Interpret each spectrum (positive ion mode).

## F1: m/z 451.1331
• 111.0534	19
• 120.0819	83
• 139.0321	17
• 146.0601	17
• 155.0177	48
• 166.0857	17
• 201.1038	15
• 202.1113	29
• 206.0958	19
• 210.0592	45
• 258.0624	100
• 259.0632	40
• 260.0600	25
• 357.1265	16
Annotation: Unknown. It comes off at 5.0 min.

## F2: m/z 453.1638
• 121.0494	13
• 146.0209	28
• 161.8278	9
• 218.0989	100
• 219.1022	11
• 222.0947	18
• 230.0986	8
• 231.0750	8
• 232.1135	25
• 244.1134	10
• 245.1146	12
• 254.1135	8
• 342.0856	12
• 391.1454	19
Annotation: Ion formula probably C28H25N2O2S+. This scan alone may not settle the call. Estimated probability 0.72. It comes off at 5.4 min.
Assigned peaks: 222.0947 C12H16NOS+
Structure candidates for C28H24N2O2S [M+H]+, most likely first: COc1ccccc1C1C(=O)C2Cc3c([nH]c4ccccc34)C(c3ccc(C)cc3)N2C1=S (24%); none of these (76%)

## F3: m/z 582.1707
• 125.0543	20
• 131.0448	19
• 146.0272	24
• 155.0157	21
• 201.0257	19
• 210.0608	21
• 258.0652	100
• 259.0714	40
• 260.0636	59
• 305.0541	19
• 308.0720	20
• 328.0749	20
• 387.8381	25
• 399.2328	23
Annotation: Neutral losses: C12H20O10 to 258.0652. It comes off at 5.1 min.

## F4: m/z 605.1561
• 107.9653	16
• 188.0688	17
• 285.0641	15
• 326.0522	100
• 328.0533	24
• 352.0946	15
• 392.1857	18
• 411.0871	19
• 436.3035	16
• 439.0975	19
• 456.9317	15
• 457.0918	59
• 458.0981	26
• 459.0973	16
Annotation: Neutral losses: C6H10O4 to 459.0973. Formula candidates: C27H29N2O14+ 0.09. It comes off at 5.1 min.

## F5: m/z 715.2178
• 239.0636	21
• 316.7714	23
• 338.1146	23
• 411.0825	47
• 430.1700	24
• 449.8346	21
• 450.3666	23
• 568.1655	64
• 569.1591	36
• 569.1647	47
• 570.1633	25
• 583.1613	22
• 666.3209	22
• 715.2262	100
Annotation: Neutral losses: C6H10O4 to 569.1647, C6H10O4 to 569.1591. It comes off at 5.0 min.

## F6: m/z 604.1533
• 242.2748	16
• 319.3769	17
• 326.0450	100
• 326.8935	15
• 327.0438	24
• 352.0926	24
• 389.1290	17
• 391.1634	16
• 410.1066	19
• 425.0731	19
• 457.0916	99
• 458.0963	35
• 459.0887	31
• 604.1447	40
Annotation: Formula candidates: C24H30NO17+ 0.21. It comes off at 5.1 min.

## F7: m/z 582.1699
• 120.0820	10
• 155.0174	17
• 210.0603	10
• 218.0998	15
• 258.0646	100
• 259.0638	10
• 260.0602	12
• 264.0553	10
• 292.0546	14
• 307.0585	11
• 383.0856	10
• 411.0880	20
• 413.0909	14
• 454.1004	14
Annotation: Neutral losses: C12H20O10 to 258.0646. It comes off at 5.1 min.

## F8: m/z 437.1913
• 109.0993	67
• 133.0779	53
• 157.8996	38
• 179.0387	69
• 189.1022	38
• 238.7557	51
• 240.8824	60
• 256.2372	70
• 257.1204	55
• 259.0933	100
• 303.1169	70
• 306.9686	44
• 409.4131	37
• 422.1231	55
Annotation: Ion formula probably C24H30NaO6+. This scan alone may not settle the call. It comes off at 5.3 min.

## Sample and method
MS platform: maXis
Preparation in this study: Compounds diluted from 10 mM DMSO stock to 10 µM in methanol; Kinetex C18 column, 7 min water-acetonitrile gradient with 0.1% formic acid; maXis qTOF, positive ESI, data-dependent MS/MS.
Method: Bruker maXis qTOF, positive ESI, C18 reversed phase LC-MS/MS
Material: natural product library compound MLS001160036
Run type: standard
Title: NIH Natural Products Library
